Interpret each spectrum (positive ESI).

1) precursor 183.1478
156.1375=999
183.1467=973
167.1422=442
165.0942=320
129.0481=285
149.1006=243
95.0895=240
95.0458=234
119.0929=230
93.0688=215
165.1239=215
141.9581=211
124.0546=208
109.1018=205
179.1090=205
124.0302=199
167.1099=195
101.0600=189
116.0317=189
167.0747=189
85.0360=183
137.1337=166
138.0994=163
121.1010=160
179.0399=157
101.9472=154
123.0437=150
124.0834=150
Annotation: Mass differences fit HCN to 156.1375. RT 3.2 min.

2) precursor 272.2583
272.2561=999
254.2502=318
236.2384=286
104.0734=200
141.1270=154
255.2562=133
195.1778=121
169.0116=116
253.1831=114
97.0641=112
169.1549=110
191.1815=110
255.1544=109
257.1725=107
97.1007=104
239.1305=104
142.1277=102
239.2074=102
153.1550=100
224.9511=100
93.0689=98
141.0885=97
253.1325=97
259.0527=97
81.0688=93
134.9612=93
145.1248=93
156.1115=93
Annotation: Mass differences fit 2 H2O to 236.2384. Small ions: 97.1007 C7H13+. RT 5.0 min.

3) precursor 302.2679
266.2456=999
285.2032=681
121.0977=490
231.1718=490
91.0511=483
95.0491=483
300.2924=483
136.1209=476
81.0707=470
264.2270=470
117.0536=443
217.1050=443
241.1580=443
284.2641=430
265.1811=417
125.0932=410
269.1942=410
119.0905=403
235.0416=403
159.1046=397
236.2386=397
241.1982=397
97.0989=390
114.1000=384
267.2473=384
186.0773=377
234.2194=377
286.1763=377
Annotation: Tentative composition C17H36NO3+. This scan alone may not settle the call. Much of the strong signal is not assigned to this ion. RT 4.6 min.

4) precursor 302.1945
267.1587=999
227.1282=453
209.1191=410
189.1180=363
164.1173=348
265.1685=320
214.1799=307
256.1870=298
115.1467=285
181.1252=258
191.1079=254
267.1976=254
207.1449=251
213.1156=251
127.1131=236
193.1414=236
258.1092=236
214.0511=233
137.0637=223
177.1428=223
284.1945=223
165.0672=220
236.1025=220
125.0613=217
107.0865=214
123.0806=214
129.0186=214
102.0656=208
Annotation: Mass differences fit H2O + NH3 to 267.1587. Small ions: 102.0656 C3H8N3O+. RT 3.2 min.

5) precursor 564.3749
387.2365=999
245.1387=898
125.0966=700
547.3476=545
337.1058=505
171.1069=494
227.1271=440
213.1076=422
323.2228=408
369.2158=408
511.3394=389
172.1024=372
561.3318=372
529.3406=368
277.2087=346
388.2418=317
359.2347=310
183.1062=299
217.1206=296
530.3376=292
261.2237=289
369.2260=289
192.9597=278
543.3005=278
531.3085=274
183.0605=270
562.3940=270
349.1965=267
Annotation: Mass differences fit NH3 to 547.3476, H2O + NH3 to 529.3406. RT 5.1 min.

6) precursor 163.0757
163.0760=999 = precursor
105.0332=867 = C7H5O+ loss of C3H6O
106.0344=158
120.9808=55
144.0920=40
110.0571=38
80.9793=38
91.0528=35
104.9132=35
138.1740=35
123.0471=33
75.0266=29
119.0860=28
131.0500=28
83.9962=27
117.0877=27
139.9745=27
107.0662=27
99.0814=26
145.9377=25
90.1068=24
141.9571=24
Annotation: Ion formula C10H11O2+; adduct and structure open. This scan alone may not settle the call. (p = 0.98). RT 4.0 min.
Ranked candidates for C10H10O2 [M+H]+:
  Benzoylacetone, CC(=O)CC(=O)c1ccccc1: 0.26
  Allyl benzoate, C=CCOC(=O)c1ccccc1: 0.13
  none of these: 0.61

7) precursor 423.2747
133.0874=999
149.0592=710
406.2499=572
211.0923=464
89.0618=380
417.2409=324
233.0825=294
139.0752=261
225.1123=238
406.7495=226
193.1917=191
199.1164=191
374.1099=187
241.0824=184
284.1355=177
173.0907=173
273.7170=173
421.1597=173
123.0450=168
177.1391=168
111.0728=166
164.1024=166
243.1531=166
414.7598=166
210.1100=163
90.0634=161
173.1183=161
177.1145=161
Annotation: Mass differences fit NH3 to 406.2499. Small ions: 89.0618 C4H9O2+. Commonly read as 89.0618 (polyethylene glycol unit), though other structures fit. RT 3.3 min.

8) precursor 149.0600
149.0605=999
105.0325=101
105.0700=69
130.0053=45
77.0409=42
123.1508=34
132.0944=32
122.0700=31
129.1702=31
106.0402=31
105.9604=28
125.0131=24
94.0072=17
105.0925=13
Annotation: Tentative composition C9H9O2+. RT 3.8 min.

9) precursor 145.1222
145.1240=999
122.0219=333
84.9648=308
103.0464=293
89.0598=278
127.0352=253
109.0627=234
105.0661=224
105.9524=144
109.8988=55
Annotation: Mass differences fit C4H8 to 89.0598. Small ions: 89.0598 C4H9O2+. Commonly read as 89.0598 (polyethylene glycol unit), though other structures fit. RT 4.6 min.

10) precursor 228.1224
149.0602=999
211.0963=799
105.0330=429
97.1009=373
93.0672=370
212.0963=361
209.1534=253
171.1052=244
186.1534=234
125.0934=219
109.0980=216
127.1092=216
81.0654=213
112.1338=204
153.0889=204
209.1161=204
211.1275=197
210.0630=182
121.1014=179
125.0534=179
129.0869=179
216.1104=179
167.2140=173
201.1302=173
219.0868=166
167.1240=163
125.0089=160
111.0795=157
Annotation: Tentative formulas, best first: C11H18NO4+ (score 0.18, explains 33%). Mass differences fit NH3 to 211.0963, C2H5NO2 to 153.0889. Small ions: 97.1009 C7H13+. RT 4.6 min.

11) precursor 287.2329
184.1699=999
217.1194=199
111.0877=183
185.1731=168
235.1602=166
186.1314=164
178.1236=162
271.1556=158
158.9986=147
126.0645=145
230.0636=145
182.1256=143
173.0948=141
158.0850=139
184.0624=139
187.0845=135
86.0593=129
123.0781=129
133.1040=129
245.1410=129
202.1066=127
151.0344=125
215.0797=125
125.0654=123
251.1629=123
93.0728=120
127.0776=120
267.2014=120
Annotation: Tentative formulas, best first: C15H31N2O3+ (score 0.09, explains 29%). Small ions: 86.0593 C4H8NO+. RT 3.2 min.

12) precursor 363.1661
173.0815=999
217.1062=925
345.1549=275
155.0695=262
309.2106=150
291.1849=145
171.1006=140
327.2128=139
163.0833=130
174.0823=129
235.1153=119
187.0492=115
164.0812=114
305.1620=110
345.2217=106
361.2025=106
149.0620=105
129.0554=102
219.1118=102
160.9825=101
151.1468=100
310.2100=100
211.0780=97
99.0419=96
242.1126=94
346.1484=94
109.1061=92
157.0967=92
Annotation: Tentative formulas, best first: C15H24N4NaO5+ (score 0.08, explains 71%). Mass differences fit H2O to 345.1549, C6H10O4 to 217.1062. RT 3.3 min.

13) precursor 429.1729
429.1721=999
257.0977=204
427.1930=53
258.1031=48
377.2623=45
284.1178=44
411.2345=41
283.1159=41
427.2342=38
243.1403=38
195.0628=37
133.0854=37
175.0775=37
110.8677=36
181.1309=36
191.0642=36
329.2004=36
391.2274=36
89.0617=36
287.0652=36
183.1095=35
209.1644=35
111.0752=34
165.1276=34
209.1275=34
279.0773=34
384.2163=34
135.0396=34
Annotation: Mass differences fit C6H10O4 to 283.1159. Small ions: 89.0617 C4H9O2+. Commonly read as 89.0617 (polyethylene glycol unit), though other structures fit. RT 3.4 min.

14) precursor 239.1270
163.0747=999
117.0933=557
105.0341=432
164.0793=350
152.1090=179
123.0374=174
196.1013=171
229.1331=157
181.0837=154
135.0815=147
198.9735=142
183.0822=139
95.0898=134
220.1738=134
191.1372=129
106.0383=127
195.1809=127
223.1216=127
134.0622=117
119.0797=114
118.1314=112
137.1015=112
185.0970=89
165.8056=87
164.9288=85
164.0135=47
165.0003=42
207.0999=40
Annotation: Ion formula C13H19O4+; adduct and structure open. This scan alone may not settle the call. RT 4.8 min.

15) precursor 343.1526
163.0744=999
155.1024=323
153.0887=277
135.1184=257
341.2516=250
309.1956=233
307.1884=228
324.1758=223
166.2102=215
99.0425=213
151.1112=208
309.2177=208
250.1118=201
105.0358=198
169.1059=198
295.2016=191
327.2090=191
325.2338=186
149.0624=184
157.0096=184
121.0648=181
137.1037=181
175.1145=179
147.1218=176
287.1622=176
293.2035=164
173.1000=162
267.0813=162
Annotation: Tentative composition C20H23O5+. This scan alone may not settle the call. Much of the strong signal is not assigned to this ion. RT 4.5 min.

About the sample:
Species: Homo sapiens
MS platform: maXis
Preparation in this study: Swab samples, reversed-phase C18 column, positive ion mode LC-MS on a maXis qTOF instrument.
This injection: method: C18 column, positive mode, maXis; material: skin swab, foot
Title: Surferbiome Morocco
